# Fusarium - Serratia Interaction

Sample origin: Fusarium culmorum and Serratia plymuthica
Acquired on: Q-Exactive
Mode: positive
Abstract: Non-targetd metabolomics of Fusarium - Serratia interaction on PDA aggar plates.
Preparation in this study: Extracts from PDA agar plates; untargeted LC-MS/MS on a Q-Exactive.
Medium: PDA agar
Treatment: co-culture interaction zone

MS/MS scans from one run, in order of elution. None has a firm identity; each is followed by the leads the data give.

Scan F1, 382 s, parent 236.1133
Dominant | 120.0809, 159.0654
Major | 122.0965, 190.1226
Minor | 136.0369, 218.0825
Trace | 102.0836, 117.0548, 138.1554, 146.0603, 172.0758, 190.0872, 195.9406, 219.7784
Tentative composition C9H18NO6+. A better scan would help confirm this. Estimated probability 0.90.
Annotated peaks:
- 159.0654: C7H11O4+ (loss of C2H7NO2)

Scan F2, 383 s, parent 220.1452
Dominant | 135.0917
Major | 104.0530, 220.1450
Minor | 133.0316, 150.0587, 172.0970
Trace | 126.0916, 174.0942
Tentative composition C12H18N3O+. Estimated probability 0.55.
Annotated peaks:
- 220.1450: C12H18N3O+ (precursor)
- 135.0917: C8H11N2+ (loss of C4H7NO)
Chance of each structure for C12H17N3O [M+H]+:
- Cn1ncc2c1CCCC2NC(=O)C1CC1 (0.18)
- other (0.82)

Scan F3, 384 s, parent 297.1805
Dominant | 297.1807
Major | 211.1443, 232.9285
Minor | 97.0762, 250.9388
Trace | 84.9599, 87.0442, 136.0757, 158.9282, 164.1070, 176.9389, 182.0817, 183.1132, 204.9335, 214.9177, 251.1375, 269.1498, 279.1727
Tentative composition C15H25N2O4+. This spectrum alone may not be enough to confirm it. Estimated probability 0.62.
Annotated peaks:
- 297.1807: C15H25N2O4+ (precursor)
- 211.1443: C11H19N2O2+ (loss of C4H6O2)
- 182.0817: C9H12NO3+ (loss of C6H13NO)
- 164.1070: C10H14NO+ (loss of C5H11NO3)
- 97.0762: C5H9N2+
- 87.0442: C4H7O2+

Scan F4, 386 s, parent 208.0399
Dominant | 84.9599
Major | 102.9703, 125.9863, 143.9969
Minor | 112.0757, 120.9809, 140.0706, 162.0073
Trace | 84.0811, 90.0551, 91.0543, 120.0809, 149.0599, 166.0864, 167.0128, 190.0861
Reads as calcium adduct ion (CaC7H10N3O2+). Estimated probability 0.80.

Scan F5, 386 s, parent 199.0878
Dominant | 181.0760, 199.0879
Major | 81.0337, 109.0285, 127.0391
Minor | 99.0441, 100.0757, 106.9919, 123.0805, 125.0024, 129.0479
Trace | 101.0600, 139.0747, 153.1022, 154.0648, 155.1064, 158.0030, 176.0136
Ion C12H11N2O+, likely [M+H]+ of C12H10N2O; structure open. A better scan would help confirm this. Estimated probability 0.92.
Annotated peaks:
- 199.0879: C12H11N2O+ (precursor)
- 181.0760: C12H9N2+ (loss of H2O)
- 81.0337: C5H5O+ (loss of C7H6N2)
Chance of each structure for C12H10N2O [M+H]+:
- OCc1nccc2c1[nH]c1ccccc12 (0.06)
- 9H-pyrido[3,4-b]indol-3-ylmethanol, OCc1cc2c(cn1)[nH]c1ccccc12 (0.05)
- 4-Nitrosodiphenylamine, O=Nc1ccc(Nc2ccccc2)cc1 (0.03)
- other (0.86)

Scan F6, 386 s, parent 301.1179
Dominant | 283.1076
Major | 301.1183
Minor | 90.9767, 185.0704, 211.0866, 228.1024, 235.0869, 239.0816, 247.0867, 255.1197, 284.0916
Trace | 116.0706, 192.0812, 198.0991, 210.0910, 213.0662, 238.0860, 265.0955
Tentatively 3,4,5-trihydroxy-1-(9H-pyrido[3,4-b]indol-1-yl)pentan-1-one, O=C(CC(O)C(O)CO)c1nccc2c1[nH]c1ccccc12 (C16H16N2O4, [M+H]+). Class: Harmala alkaloids. Estimated probability 0.62.
Annotated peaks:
- 301.1183: C16H17N2O4+ (precursor)
- 284.0916: C16H14NO4+ (loss of NH3)
- 283.1076: C16H15N2O3+ (loss of H2O)
- 247.0867: C16H11N2O+ (loss of 3 H2O)
- 239.0816: C14H11N2O2+ (loss of C2H6O2)
- 235.0869: C15H11N2O+ (loss of CH6O3)
- 228.1024: C14H14NO2+ (loss of C2H3NO2)
- 211.0866: C13H11N2O+ (loss of C3H6O3)
- 185.0704: C11H9N2O+ (loss of C5H8O3)
Chance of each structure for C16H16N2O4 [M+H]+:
- 3,4,5-trihydroxy-1-(9H-pyrido[3,4-b]indol-1-yl)pentan-1-one, O=C(CC(O)C(O)CO)c1nccc2c1[nH]c1ccccc12 (0.62)
- 3,4,5-trihydroxy-2-(9H-pyrido[3,4-b]indol-1-yl)pentanal, O=CC(c1nccc2c1[nH]c1ccccc12)C(O)C(O)CO (0.03)
- other (0.35)

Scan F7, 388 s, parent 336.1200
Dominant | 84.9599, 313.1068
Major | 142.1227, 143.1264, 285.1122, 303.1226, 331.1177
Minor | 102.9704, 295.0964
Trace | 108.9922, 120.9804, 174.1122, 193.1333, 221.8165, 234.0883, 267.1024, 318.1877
Reads as calcium adduct ion (CaC11H24N2O7+). Estimated probability 0.58.

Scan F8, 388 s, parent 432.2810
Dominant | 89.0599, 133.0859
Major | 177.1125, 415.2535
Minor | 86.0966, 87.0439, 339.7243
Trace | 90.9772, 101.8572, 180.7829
Likely Nonaethylene glycol, OCCOCCOCCOCCOCCOCCOCCOCCOCCO (C18H38O10, [M+NH4]+). Class: Organooxygen compounds. Estimated probability 0.87.
Annotated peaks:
- 415.2535: C18H39O10+ (loss of NH3)
- 177.1125: C8H17O4+ (*CCOCCOCCOCCO)
- 133.0859: C6H13O3+ (*CCOCCOCCO)
- 89.0599: C4H9O2+ (*CCOCCO)
- 87.0439: C4H7O2+
Chance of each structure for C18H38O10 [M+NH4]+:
- Nonaethylene glycol, OCCOCCOCCOCCOCCOCCOCCOCCOCCO (0.87)
- other (0.13)

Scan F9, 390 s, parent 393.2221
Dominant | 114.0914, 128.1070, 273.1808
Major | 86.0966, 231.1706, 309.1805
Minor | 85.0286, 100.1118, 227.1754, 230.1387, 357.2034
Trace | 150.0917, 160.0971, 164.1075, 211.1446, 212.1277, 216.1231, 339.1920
Ion C17H33N2O8+, likely [M+H]+ of C17H32N2O8; structure open. Estimated probability 0.72.
Annotated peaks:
- 357.2034: C17H29N2O6+ (loss of 2 H2O)
- 309.1805: C16H25N2O4+ (loss of CH8O4)
- 273.1808: C13H25N2O4+ (loss of C4H8O4)
- 231.1706: C11H23N2O3+ (loss of C6H10O5)
- 230.1387: C11H20NO4+ (loss of C6H13NO4)
- 227.1754: C12H23N2O2+ (loss of C5H10O6)
- 128.1070: C7H14NO+
- 114.0914: C6H12NO+
- 100.1118: C6H14N+
- 86.0966: C5H12N+
- 85.0286: C4H5O2+

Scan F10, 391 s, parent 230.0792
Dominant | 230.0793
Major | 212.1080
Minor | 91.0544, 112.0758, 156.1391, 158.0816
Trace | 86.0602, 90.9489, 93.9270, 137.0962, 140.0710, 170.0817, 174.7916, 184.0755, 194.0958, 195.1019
The ion is C11H13NNaO3+. This ion alone may not settle the call.

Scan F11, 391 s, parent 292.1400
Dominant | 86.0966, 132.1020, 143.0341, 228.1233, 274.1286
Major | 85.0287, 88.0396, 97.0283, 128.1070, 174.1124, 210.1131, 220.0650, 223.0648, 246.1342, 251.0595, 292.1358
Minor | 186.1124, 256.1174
Ion C12H22NO7+, likely [M+H]+ of C12H21NO7; structure open. Class: Carboxylic acids and derivatives. Estimated probability 0.81.
Annotated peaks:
- 274.1286: C12H20NO6+ (loss of H2O)
- 256.1174: C12H18NO5+ (loss of 2 H2O)
- 246.1342: C11H20NO5+ (loss of CH2O2)
- 228.1233: C11H18NO4+ (loss of CH2O2 + H2O)
- 210.1131: C11H16NO3+ (loss of CH6O4)
- 186.1124: C9H16NO3+ (loss of C3H6O4)
- 174.1124: C8H16NO3+ (loss of C4H6O4)
- 143.0341: C6H7O4+ (loss of C6H15NO3)
- 132.1020: C6H14NO2+ (loss of C6H8O5)
- 128.1070: C7H14NO+ (loss of C5H8O6)
- 97.0283: C5H5O2+ (loss of C7H17NO5)
- 88.0396: C3H6NO2+
- 86.0966: C5H12N+
- 85.0287: C4H5O2+
Chance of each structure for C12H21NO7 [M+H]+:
- CC(C)CC(N=CC1(O)OCC(O)C(O)C1O)C(=O)O (0.06)
- CC(C)CC(NCC1(O)OC(CO)C(=O)C1O)C(=O)O (in silico) (0.04)
- other (0.90)

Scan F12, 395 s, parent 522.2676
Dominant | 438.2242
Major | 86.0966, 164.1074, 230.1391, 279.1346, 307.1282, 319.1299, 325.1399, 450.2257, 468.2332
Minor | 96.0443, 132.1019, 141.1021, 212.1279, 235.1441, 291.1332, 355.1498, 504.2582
Small ions: 164.1074 C10H14NO+, 86.0966 C5H12N+. No confident formula. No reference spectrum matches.

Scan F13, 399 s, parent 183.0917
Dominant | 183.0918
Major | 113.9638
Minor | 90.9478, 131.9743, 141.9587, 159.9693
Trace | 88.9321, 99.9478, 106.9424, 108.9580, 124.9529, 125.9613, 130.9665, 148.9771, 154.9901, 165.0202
Likely inorganic or metal-containing ion. Estimated probability 0.80.

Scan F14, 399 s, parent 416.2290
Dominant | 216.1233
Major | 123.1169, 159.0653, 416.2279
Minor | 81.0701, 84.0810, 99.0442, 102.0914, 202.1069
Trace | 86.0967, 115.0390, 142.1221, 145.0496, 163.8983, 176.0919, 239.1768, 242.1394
Ion C20H34NO8+, likely [M+H]+ of C20H33NO8; structure open. Estimated probability 0.81.
Annotated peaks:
- 416.2279: C20H34NO8+ (precursor)
- 216.1233: C10H18NO4+
- 202.1069: C9H16NO4+
- 159.0653: C7H11O4+
- 123.1169: C9H15+
- 102.0914: C5H12NO+
- 99.0442: C5H7O2+
- 84.0810: C5H10N+
- 81.0701: C6H9+
Chance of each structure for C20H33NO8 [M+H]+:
- COC(=O)CCC(=O)OCCN1C(C)(C)CC(OC(=O)CCC(=O)O)CC1(C)C (in silico) (0.13)
- other (0.87)

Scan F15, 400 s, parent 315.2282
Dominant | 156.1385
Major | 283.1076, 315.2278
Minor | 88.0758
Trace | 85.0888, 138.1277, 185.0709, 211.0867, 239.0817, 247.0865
Ion C16H31N2O4+, likely [M+H]+ of C16H30N2O4; structure open. Class: Carboxylic acids and derivatives. Estimated probability 0.71.
Annotated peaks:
- 315.2278: C16H31N2O4+ (precursor)
- 156.1385: C9H18NO+ (loss of C7H13NO3)
- 88.0758: C4H10NO+

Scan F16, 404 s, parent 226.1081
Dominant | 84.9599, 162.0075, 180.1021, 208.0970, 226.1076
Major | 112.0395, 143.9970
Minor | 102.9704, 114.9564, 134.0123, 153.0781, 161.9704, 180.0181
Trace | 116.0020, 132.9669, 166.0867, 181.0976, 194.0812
The ion is C11H16NO4+. A better scan would help confirm this.

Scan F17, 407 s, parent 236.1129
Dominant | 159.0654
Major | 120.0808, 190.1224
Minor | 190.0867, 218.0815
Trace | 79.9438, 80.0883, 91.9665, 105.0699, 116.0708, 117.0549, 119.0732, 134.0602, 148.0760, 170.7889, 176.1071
Likely triacetin, CC(=O)OCC(COC(C)=O)OC(C)=O (C9H14O6, [M+NH4]+). A better scan would help confirm this. Estimated probability 0.85.
Annotated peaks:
- 159.0654: C7H11O4+ (loss of C2H7NO2)
Chance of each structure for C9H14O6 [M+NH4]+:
- triacetin, CC(=O)OCC(COC(C)=O)OC(C)=O (0.85)
- other (0.15)

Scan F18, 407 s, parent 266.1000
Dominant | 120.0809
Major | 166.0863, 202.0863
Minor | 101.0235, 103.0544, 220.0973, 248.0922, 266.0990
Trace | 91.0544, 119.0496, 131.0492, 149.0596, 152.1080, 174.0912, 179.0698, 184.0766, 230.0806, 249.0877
Tentative composition C11H17NNaO5+. This ion alone may not settle the call. Estimated probability 0.80.
Annotated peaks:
- 266.0990: C11H17NNaO5+ (precursor)
- 166.0863: C9H12NO2+ (loss of C2H5NaO3)
- 120.0809: C8H10N+ (loss of C3H7NaO5)
- 103.0544: C8H7+ (loss of C3H10NNaO5)
- 101.0235: C4H5O3+ (loss of C7H12NNaO2)

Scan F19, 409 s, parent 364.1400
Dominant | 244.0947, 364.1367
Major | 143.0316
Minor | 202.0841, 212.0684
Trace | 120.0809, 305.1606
Ranked ion formulas (unconfirmed): C13H27NNaO7S+, score 0.16. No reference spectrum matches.

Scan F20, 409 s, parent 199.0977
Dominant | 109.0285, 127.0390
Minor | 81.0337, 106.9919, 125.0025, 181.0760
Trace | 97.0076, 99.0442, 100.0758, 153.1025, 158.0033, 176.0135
Tentative composition C10H15O4+. Estimated probability 0.72.
Annotated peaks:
- 127.0390: C6H7O3+ (loss of C4H8O)
- 109.0285: C6H5O2+ (loss of C4H10O2)
- 81.0337: C5H5O+ (loss of C5H10O3)

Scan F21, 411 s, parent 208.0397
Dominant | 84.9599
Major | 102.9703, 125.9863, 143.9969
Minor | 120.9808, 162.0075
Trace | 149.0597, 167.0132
Reads as calcium adduct ion (CaC7H10N3O2+). Estimated probability 0.80.

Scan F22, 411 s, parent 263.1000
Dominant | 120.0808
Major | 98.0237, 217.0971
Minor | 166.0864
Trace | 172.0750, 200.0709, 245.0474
Small ions: 120.0808 C8H10N+, 98.0237 C4H4NO2+. No confident formula. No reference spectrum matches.

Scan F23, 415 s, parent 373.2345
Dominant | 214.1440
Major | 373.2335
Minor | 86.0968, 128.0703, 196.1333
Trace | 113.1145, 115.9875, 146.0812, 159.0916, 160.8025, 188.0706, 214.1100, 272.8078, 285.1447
Tentative composition C18H33N2O6+. Estimated probability 0.51.
Annotated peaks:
- 373.2335: C18H33N2O6+ (precursor)
- 214.1440: C11H20NO3+ (loss of C7H13NO3)
- 196.1333: C11H18NO2+ (loss of C7H15NO4)
- 128.0703: C6H10NO2+
- 86.0968: C5H12N+

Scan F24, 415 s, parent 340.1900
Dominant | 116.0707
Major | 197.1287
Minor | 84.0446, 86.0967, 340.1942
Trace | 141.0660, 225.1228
Ranked ion formulas (unconfirmed): C13H30N3O5S+, score 0.67. If right, neutral C13H29N3O5S, [M+H]+. If C13H30N3O5S+: peaks explained: 197.1287 C10H17N2O2+, 116.0707 C5H10NO2+, 86.0967 C5H12N+, 84.0446 C4H6NO+. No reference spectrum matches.

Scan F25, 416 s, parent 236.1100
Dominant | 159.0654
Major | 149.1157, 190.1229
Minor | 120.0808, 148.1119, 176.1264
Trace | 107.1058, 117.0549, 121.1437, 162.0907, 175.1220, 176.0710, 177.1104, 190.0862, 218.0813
Small ions: 148.1119 C10H14N+, 120.0808 C8H10N+. No confident formula. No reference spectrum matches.
